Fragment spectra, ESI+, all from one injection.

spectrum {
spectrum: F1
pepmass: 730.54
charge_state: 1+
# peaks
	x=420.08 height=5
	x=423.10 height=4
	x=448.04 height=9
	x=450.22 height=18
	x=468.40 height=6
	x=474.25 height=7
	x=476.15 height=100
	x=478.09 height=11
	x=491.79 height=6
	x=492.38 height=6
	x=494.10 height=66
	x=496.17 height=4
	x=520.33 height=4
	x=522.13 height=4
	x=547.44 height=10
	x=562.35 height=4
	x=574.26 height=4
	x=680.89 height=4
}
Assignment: Tentative composition C40H77NO8P+. Elutes at 19.3 min.

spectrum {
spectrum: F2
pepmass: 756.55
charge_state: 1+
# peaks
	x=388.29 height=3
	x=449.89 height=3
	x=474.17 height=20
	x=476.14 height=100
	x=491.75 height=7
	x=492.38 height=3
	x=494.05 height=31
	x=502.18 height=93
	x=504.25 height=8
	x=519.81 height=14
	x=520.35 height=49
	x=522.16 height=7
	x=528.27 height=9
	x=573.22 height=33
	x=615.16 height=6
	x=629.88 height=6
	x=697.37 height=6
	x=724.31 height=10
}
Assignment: Tentative composition C42H79NO8P+. Elutes at 19.5 min.

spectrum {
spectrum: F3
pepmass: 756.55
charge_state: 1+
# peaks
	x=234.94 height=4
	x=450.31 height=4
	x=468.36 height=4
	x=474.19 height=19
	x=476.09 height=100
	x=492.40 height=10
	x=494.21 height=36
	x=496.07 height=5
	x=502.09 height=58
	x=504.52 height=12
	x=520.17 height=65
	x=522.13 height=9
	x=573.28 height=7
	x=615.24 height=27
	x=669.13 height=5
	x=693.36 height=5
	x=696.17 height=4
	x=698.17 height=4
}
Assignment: Tentative composition C42H79NO8P+. Elutes at 19.6 min.

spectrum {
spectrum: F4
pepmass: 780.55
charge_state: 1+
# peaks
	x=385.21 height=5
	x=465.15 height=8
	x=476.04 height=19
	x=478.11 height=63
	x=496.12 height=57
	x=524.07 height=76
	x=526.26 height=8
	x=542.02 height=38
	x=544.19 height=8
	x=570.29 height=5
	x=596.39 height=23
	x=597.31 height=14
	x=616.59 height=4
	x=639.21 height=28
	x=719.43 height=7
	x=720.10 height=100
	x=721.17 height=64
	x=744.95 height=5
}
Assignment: Tentative composition C44H79NO8P+. Elutes at 19.8 min.

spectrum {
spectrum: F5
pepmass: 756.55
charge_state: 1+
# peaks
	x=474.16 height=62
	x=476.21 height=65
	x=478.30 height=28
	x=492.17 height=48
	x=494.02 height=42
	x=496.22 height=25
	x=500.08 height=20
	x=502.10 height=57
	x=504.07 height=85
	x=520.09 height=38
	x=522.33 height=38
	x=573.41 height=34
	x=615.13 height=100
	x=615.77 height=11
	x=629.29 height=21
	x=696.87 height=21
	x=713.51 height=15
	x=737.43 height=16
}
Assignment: Tentative composition C42H79NO8P+. Elutes at 20.2 min.

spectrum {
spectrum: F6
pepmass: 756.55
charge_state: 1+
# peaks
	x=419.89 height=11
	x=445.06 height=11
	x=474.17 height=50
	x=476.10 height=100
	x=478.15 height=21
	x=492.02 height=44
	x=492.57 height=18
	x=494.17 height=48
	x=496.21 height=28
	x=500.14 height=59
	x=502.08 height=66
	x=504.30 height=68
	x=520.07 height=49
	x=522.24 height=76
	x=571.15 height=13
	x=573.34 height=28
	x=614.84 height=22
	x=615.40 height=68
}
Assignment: Tentative composition C42H79NO8P+. Elutes at 20.2 min.

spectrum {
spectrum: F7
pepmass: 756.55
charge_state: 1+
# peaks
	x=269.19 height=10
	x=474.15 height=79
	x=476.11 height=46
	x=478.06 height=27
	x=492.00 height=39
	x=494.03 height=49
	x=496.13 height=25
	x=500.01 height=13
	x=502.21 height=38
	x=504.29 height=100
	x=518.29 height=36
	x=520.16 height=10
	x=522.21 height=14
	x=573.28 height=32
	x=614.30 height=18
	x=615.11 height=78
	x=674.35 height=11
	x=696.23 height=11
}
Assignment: Tentatively the lipid PC 34:3 (C42H78NO8P, [M+H]+). Elutes at 20.3 min.

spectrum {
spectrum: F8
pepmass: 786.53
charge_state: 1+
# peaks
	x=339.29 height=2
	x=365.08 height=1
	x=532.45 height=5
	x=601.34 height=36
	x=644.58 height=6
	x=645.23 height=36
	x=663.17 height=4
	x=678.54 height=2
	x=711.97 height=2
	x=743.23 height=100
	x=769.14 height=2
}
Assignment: Tentative composition C42H77NO10P+. Elutes at 20.3 min.

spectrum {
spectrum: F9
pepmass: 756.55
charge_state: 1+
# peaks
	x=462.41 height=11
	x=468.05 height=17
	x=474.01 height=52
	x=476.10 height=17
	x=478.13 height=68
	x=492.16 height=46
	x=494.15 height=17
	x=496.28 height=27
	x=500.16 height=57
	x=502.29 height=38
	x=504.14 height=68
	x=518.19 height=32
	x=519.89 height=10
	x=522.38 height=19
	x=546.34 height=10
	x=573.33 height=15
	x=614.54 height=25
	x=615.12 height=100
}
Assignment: Tentative composition C42H79NO8P+. Elutes at 20.5 min.

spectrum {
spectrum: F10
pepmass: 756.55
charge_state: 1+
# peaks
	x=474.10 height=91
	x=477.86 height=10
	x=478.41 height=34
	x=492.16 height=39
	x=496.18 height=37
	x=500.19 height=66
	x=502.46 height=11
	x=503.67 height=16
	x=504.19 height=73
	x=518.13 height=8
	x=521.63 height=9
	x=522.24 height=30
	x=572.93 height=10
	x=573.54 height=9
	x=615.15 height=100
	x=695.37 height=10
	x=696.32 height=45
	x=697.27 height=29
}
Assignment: Tentative composition C42H79NO8P+. Elutes at 20.8 min.

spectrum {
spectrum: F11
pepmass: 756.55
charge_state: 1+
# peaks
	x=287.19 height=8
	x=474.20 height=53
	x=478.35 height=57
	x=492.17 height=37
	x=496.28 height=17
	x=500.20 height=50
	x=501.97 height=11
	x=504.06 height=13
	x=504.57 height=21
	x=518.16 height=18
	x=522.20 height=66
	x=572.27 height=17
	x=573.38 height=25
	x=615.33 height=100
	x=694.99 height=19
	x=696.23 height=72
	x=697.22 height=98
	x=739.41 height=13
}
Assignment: Tentative composition C42H79NO8P+. Elutes at 20.9 min.

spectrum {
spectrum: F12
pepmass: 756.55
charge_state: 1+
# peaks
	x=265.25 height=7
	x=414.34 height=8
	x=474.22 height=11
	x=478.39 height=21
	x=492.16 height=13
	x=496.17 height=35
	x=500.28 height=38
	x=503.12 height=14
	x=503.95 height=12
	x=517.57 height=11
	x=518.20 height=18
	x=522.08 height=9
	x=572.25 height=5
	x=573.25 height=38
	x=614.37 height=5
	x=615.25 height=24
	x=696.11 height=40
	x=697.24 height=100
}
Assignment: Tentative composition C42H79NO8P+. Elutes at 20.9 min.

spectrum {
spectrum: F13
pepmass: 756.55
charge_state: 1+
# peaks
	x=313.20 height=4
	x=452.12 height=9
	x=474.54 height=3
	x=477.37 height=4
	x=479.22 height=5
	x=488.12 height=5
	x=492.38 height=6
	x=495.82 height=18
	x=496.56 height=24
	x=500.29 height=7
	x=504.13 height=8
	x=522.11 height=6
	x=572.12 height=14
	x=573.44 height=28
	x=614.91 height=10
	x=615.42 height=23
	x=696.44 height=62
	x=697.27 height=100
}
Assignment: Tentative composition C42H79NO8P+. Elutes at 21.0 min.

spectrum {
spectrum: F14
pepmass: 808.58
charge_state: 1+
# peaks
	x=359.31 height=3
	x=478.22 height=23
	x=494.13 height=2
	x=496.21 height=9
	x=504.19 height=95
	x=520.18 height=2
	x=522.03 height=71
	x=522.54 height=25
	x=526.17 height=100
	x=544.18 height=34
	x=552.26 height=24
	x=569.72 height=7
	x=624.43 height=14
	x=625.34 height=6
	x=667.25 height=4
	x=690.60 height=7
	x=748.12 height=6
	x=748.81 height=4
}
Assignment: Tentative composition C46H83NO8P+. Elutes at 22.0 min.

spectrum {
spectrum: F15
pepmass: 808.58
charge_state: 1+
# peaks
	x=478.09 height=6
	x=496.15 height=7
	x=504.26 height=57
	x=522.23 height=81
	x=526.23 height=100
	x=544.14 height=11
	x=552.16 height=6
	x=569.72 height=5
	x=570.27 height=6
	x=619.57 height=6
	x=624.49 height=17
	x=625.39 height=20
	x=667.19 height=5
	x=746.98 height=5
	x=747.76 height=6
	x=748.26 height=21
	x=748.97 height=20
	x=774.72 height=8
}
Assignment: Tentative composition C46H83NO8P+. Elutes at 22.4 min.

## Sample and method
Species: Homo sapiens
Preparation in this study: Lipid extraction from cultured fibroblasts; lipidomics by LC-MS.
Genotype: PEX11 knockdown
Material: fibroblast cells
Treatment: human cytomegalovirus infection
Data set: MetaboLights MTBLS652 - GNPS Infection-Induced Peroxisome Biogenesis Is a Metabolic Strategy for Herpesvirus Replication
